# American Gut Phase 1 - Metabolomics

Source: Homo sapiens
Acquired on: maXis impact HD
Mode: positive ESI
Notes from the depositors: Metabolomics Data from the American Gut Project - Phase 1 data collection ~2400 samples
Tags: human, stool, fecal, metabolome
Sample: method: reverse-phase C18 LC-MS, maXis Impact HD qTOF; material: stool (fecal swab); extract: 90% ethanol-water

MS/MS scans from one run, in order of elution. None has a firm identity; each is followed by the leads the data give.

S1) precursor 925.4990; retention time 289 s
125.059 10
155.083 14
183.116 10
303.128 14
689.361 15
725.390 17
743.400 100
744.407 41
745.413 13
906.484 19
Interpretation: Likely Amphotericin B, CC1C=CC=CC=CC=CC=CC=CC=CC(OC2OC(C)C(O)C(N)C2O)CC2OC(O)(CC(O)CC(O)C(O)CCC(O)CC(O)CC(=O)OC(C)C(C)C1O)CC(O)C2C(=O)O or a close isomer (C47H73NO17, [M+H]+). What was isolated is the M+1 isotope of that ion.

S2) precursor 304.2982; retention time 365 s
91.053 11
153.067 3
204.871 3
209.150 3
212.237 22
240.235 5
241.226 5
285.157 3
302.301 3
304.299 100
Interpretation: [M]+ of C21H38N; a weak lead is Benzododecinium, CCCCCCCCCCCC[N+](C)(C)Cc1ccccc1 or something close to it.

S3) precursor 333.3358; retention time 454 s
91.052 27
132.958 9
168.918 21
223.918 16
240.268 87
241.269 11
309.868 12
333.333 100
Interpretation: Tentative composition C23H42N+. What was isolated is the M+1 isotope of that ion.
